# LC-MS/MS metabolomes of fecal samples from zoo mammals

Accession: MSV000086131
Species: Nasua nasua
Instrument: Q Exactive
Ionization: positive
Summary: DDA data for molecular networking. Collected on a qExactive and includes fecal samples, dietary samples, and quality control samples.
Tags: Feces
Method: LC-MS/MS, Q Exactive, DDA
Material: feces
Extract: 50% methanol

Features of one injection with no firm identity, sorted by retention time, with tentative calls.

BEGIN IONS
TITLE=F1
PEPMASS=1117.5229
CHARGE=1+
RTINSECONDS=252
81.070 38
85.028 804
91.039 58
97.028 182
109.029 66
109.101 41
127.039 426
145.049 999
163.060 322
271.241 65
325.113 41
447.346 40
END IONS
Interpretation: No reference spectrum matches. No confident formula. Fragments with one fitting formula: 163.060 C6H11O5+, 145.049 C6H9O4+, 127.039 C6H7O3+, 109.029 C6H5O2+, 97.028 C5H5O2+, 91.039 C3H7O3+, 85.028 C4H5O2+.

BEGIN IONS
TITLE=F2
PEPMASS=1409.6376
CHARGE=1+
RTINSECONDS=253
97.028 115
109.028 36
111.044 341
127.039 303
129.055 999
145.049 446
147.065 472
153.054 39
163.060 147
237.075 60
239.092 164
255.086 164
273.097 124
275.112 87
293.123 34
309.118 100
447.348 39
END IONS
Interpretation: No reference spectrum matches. No confident formula. Fragments with one fitting formula: 163.060 C6H11O5+, 147.065 C6H11O4+, 145.049 C6H9O4+, 129.055 C6H9O3+, 127.039 C6H7O3+, 111.044 C6H7O2+, 97.028 C5H5O2+.

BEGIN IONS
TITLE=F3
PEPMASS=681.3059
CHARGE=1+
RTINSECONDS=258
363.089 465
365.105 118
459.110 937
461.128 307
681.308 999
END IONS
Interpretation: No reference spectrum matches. Candidate ion formulas, none certain: C32H50NaO14+ 0.27.

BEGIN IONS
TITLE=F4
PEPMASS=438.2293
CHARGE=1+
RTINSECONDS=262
81.070 63 C6H9+
95.086 60 C7H11+
100.022 103 C4H6NS+
107.085 84 C8H11+
109.101 50 C8H13+
121.101 82 C9H13+
122.027 56 C3H8NO2S+
132.012 73 C4H6NO2S+
137.096 52 C9H13O+
145.101 73 C11H13+
146.027 999 C5H8NO2S+
164.038 56 C5H10NO3S+
171.117 173 C13H15+
253.196 171 C19H25+ (C4H11NO5S lost)
271.205 71 C19H27O+ (C4H9NO4S lost)
299.200 261 C20H27O2+ (C3H9NO3S lost)
331.172 83 C20H27O2S+ (C3H9NO3 lost)
335.105 76
344.788 44
END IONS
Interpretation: Tentative composition C23H36NO5S+. (p = 0.56)

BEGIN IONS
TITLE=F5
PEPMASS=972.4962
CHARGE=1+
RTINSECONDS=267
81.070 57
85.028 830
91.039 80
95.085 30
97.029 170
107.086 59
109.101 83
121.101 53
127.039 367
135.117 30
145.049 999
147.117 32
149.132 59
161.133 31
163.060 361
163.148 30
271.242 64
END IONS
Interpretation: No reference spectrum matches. No confident formula. Fragments with one fitting formula: 163.060 C6H11O5+, 149.132 C11H17+, 145.049 C6H9O4+, 127.039 C6H7O3+, 121.101 C9H13+, 109.101 C8H13+, 107.086 C8H11+, 97.029 C5H5O2+, 91.039 C3H7O3+, 85.028 C4H5O2+, 81.070 C6H9+.

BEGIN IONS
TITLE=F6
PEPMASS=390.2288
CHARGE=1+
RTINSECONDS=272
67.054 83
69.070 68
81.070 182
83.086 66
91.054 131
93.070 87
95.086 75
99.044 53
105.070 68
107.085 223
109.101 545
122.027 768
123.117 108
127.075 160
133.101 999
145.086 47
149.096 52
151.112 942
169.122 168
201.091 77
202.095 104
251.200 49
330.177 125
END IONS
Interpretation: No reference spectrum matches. Candidate ion formulas, none certain: C19H36NO5S+ 0.73. Top candidate: [M+H]+ of C19H35NO5S. Assuming C19H36NO5S+: main product ions: 251.200 C16H27O2+, 201.091 C13H13O2+, 169.122 C10H17O2+, 151.112 C10H15O+, 149.096 C10H13O+, 145.086 C7H13O3+, 133.101 C10H13+, 127.075 C7H11O2+, 123.117 C9H15+, 122.027 C3H8NO2S+, 109.101 C8H13+, 107.085 C8H11+, 105.070 C8H9+, 99.044 C5H7O2+, 95.086 C7H11+, 93.070 C7H9+, 91.054 C7H7+, 83.086 C6H11+, 81.070 C6H9+, 69.070 C5H9+, 67.054 C5H7+.

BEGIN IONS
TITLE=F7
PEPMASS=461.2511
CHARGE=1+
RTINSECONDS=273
81.034 267 C5H5O+
81.070 569 C6H9+
85.028 274 C4H5O2+
93.070 598 C7H9+
95.049 373 C6H7O+
95.085 834 C7H11+
105.070 429 C8H9+
107.085 508 C8H11+
109.101 326 C8H13+
119.085 510 C9H11+
121.065 268 C8H9O+
121.101 294 C9H13+
123.080 285 C8H11O+
131.086 576 C10H11+
133.101 682 C10H13+
135.117 292 C10H15+
145.101 618 C11H13+
147.081 270 C10H11O+
147.117 418 C11H15+
157.101 454 C12H13+
159.117 677 C12H15+
161.096 456 C11H13O+
169.101 339 C13H13+
171.117 424 C13H15+
173.133 289 C13H17+
185.132 396 C14H17+
187.112 384 C13H15O+
187.148 616 C14H19+
197.132 398 C15H17+
211.148 255 C16H19+
225.164 382 C17H21+
240.032 359
253.195 999 C19H25+
271.205 249 C19H27O+ (C7H10O6 lost)
281.189 706 C20H25O+ (C6H12O6 lost)
299.200 515 C20H27O2+ (C6H10O5 lost)
END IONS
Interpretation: Tentative composition C26H37O7+. (p = 0.53)

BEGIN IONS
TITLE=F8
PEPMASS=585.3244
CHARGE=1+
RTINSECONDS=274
81.070 42 C6H9+
121.101 42 C9H13+
135.117 43 C10H15+
141.018 76 C6H5O4+
145.101 48 C11H13+
147.044 39
147.117 70 C11H15+
149.133 47 C11H17+
159.117 202 C12H15+
161.132 92 C12H17+
173.132 61 C13H17+
175.148 39
181.122 39
193.122 41 C12H17O2+
195.138 47 C12H19O2+
199.148 63 C15H19+
207.138 46 C13H19O2+
213.163 56 C16H21+
319.243 74 C24H31+
337.252 184
343.263 48 C23H35O2+
355.263 999 C24H35O2+
373.275 108 C24H37O3+
END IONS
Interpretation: Ion C30H49O11+, likely [M+H]+ of C30H48O11; structure open. Class: Steroids and steroid derivatives. (p = 0.70).
Candidates for C30H48O11 [M+H]+, with the chance of each: hyocholate 6-O-(beta-glucuronate), CC(CCC(=O)O)C1CCC2C3C(O)C(OC4OC(C(=O)O)C(O)C(O)C4O)C4CC(O)CCC4(C)C3CCC12C: 0.08; CC(CCC(=O)O)C1CCC2C3C(OC4OC(C(=O)O)C(O)C(O)C4O)C(O)C4CC(O)CCC4(C)C3CCC12C: 0.06; something else: 0.86

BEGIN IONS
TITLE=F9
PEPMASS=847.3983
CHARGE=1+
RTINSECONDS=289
70.065 999 C4H8N+
85.028 41 C4H5O2+
86.096 257 C5H12N+
98.060 57 C5H8NO+
118.065 38
120.081 342 C8H10N+
136.076 61 C8H10NO+
145.049 42 C6H9O4+
146.060 803 C9H8NO+
155.081 205 C7H11N2O2+
182.081 49 C9H12NO3+
183.149 295 C10H19N2O+
203.082 44 C11H11N2O2+
211.144 179 C11H19N2O2+
217.133 46 C13H17N2O+
231.149 32
233.128 101 C13H17N2O2+
243.112 110 C14H15N2O2+
259.144 32
265.133 100 C17H17N2O+
268.165 120 C13H22N3O3+
274.156 34
282.113 55 C17H16NO3+
291.112 180 C18H15N2O2+
293.129 198 C18H17N2O2+
300.134 517 C16H18N3O3+
309.123 140 C18H17N2O3+
329.149 37
355.128 45 C19H19N2O5+
429.182 48
END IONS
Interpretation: Tentative composition C47H55N6O9+. (p = 0.72)

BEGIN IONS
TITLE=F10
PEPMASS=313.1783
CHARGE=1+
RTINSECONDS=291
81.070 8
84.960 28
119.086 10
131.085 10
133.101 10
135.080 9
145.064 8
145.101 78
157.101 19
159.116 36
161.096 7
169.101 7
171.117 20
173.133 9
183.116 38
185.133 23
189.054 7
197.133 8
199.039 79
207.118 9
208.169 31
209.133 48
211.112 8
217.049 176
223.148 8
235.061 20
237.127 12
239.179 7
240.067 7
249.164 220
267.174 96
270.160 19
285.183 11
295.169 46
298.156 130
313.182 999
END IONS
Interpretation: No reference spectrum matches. No confident formula. Neutral losses: H2O to 295.169, CH2O2 to 267.174, CH2O2 + H2O to 249.164. Fragments with one fitting formula: 171.117 C13H15+, 159.116 C12H15+, 157.101 C12H13+, 145.101 C11H13+.

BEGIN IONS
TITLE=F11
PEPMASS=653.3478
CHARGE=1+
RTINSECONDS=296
85.029 79 C4H5O2+
109.101 201 C8H13+
117.836 52
123.117 63 C9H15+
133.101 238 C10H13+
135.117 62 C10H15+
141.018 489 C6H5O4+
147.117 120 C11H15+
159.029 105 C6H7O5+
159.117 66 C12H15+
173.133 357 C13H17+
193.122 58 C12H17O2+
201.037 87 C6H10NaO6+
203.053 123 C6H12NaO6+
227.144 59 C16H19O+
255.211 775 C19H27+
283.207 76
301.216 999 C20H29O2+
451.801 51
473.285 518
475.303 990 C26H44NaO6+ (C6H10O6 lost)
653.350 107 C32H54NaO12+ precursor
END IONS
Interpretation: [M+Na]+ of C32H54O12; a weak lead is Lyciumoside I, C=CC(C)(CCC=C(C)CCC=C(C)CCC=C(C)COC1OC(CO)C(O)C(O)C1O)OC1OC(CO)C(O)C(O)C1O or something close to it. This scan alone may not settle the call. (p = 0.51)

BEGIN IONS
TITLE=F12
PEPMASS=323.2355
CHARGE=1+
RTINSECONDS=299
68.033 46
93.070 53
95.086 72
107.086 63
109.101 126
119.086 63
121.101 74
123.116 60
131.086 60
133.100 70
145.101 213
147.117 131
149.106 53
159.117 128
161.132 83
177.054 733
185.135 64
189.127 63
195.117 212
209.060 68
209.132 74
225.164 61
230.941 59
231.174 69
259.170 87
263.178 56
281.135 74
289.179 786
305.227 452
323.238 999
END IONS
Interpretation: Tentative composition C23H31O+.

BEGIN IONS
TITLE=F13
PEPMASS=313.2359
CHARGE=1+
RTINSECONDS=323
67.054 157 C5H7+
71.086 160 C5H11+
81.070 135 C6H9+
83.086 134 C6H11+
84.960 187
93.070 99 C7H9+
95.085 173 C7H11+
97.101 234 C7H13+
99.080 207 C6H11O+
107.086 135 C8H11+
109.101 255 C8H13+
121.101 91 C9H13+ (C9H20O4 lost)
123.117 81 C9H15+ (C9H18O4 lost)
125.096 387 C8H13O+ (C10H20O3 lost)
127.112 129 C8H15O+ (C10H18O3 lost)
133.101 128 C10H13+ (C8H20O4 lost)
135.117 216 C10H15+ (C8H18O4 lost)
141.127 612 C9H17O+ (C9H16O3 lost)
145.065 127 C10H9O+ (C8H24O3 lost)
145.101 79 C11H13+ (C7H20O4 lost)
147.117 91 C11H15+ (C7H18O4 lost)
149.132 77 C11H17+ (C7H16O4 lost)
153.128 104 C10H17O+ (C8H16O3 lost)
161.133 96 C12H17+ (C6H16O4 lost)
163.112 110 C11H15O+ (C7H18O3 lost)
169.122 270 C10H17O2+ (C8H16O2 lost)
185.096 122
189.112 212 C9H17O4+ (C9H16 lost)
199.039 389
217.049 999
235.060 109
240.065 107
259.205 85 C18H27O+ (3 H2O lost)
267.174 103
277.216 579 C18H29O2+ (2 H2O lost)
295.227 349 C18H31O3+ (H2O lost)
END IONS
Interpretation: The ion is C18H33O4+. (p = 1.00)

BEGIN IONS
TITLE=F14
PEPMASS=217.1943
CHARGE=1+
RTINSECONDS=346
69.070 29 C5H9+ (C11H16 lost)
81.070 79 C6H9+ (C10H16 lost)
93.070 42 C7H9+ (C9H16 lost)
95.085 227 C7H11+ (C9H14 lost)
105.070 36 C8H9+ (C8H16 lost)
107.085 199 C8H11+ (C8H14 lost)
109.101 275 C8H13+ (C8H12 lost)
119.085 67 C9H11+ (C7H14 lost)
121.101 185 C9H13+ (C7H12 lost)
123.117 171 C9H15+ (C7H10 lost)
125.953 26
131.002 113
133.101 70 C10H13+ (C6H12 lost)
134.954 86
135.117 60 C10H15+ (C6H10 lost)
135.926 102
137.132 25 C10H17+ (C6H8 lost)
147.117 139 C11H15+ (C5H10 lost)
149.012 333
151.940 28
152.070 45
152.964 151
153.937 177
161.132 251 C12H17+ (C4H8 lost)
167.023 73
172.028 41
175.148 73 C13H19+ (C3H6 lost)
175.980 26
176.953 35
176.972 46
177.007 251
189.163 39 C14H21+ (C2H4 lost)
193.076 32
195.018 61
195.072 47
217.195 999 C16H25+ precursor
END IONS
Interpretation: The ion is C16H25+. (p = 1.00)

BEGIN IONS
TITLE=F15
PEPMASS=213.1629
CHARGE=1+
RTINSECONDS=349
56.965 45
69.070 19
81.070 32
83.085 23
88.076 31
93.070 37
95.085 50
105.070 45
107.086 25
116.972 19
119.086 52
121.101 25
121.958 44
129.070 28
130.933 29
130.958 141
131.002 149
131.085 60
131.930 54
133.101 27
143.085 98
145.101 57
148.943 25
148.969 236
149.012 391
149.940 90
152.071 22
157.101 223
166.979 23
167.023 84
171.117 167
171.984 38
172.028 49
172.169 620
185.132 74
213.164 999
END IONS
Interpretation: Tentative composition C16H21+. Some main peaks are unassigned, so the spectrum may be mixed.

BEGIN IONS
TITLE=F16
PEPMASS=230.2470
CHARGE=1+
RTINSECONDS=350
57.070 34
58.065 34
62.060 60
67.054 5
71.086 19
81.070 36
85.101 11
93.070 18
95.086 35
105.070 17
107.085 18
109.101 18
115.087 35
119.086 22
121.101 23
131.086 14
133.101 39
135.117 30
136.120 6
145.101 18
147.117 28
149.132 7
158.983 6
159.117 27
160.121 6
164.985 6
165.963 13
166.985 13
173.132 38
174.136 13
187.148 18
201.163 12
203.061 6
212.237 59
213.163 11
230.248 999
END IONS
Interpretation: The ion is C14H32NO+.
